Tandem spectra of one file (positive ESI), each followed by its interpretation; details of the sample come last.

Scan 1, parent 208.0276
84.960 [17], 87.026 [5] C4H7S+ loss of C2H3NO5, 88.039 [18] C3H6NO2+ loss of C3H4O3S
98.060 [35] C5H8NO+ loss of CH2O4S, 112.076 [12] C6H10NO+ loss of O4S, 113.060 [7] C6H9O2+ loss of HNO3S
114.055 [81] C5H8NO2+ loss of CH2O3S, 114.091 [5], 125.987 [9] CH4NO4S+ loss of C5H6O
126.055 [96] C6H8NO2+ loss of H2O3S, 133.032 [55] C5H9O2S+ loss of CHNO3, 144.066 [6] C6H10NO3+ loss of O2S
162.059 [100], 162.095 [14], 172.097 [4]
184.970 [11], 190.017 [57] C6H8NO4S+ loss of H2O, 190.107 [11]
208.027 [19] C6H10NO5S+ (precursor)
Call: Composition C6H10NO5S+; not identified further. This ion alone may not settle the call. Retention 0.5 min.

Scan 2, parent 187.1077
81.034 [6] C5H5O+ loss of C3H10N2O2, 84.045 [18] C4H6NO+ loss of C4H9NO2, 84.081 [19] C5H10N+ loss of C3H5NO3
95.049 [5] C6H7O+ loss of C2H8N2O2, 98.060 [11] C5H8NO+ loss of C3H7NO2, 109.028 [5] C6H5O2+ loss of C2H10N2O
113.000 [92], 116.071 [56] C5H10NO2+ loss of C3H5NO, 123.044 [6] C7H7O2+ loss of CH8N2O
126.055 [24] C6H8NO2+ loss of C2H7NO, 127.039 [11] C6H7O3+ loss of C2H8N2, 127.050 [6] C5H7N2O2+ loss of C3H8O
128.070 [7] C6H10NO2+ loss of C2H5NO, 129.074 [5], 141.066 [11] C6H9N2O2+ loss of C2H6O
141.102 [6] C7H13N2O+ loss of CH2O2, 142.086 [5] C7H12NO2+ loss of CH3NO, 144.066 [19] C6H10NO3+ loss of C2H5N
155.081 [10] C7H11N2O2+ loss of CH4O, 169.061 [15], 170.081 [5] C8H12NO3+ loss of NH3
187.108 [100] C8H15N2O3+ (precursor)
Call: Composition C8H15N2O3+; not identified further. Retention 0.5 min.
Ranked candidates for C8H14N2O3 [M+H]+: Alanyl-proline, CC(N)C(=O)N1CCCC1C(=O)O 0.15; none of these 0.85

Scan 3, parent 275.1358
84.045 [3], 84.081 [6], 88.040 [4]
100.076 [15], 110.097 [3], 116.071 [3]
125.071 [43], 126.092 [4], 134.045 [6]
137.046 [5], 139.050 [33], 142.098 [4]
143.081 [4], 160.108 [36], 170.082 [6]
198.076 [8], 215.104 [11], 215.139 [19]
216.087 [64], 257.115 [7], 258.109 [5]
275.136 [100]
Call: Tentative formulas, best first: C10H19N4O5+ (91% of fragment height). Top candidate: [M+H]+ of C10H18N4O5. Assuming C10H19N4O5+: fragments: 258.109 C10H16N3O5+, 216.087 C9H14NO5+, 198.076 C9H12NO4+, 170.082 C8H12NO3+, 160.108 C6H14N3O2+, 143.081 C6H11N2O2+, 142.098 C6H12N3O+, 139.050 C6H7N2O2+, 137.046 C5H5N4O+, 134.045 C4H8NO4+, 126.092 C7H12NO+, 125.071 C6H9N2O+, 116.071 C5H10NO2+, 110.097 C7H12N+, 100.076 C5H10NO+, 88.040 C3H6NO2+, 84.081 C5H10N+, 84.045 C4H6NO+. Retention 0.6 min.

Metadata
Organism: Mus musculus
Acquired on: Q Exactive
Run details: material: feces
Study: IHCair BSH mouse fecal QE
MassIVE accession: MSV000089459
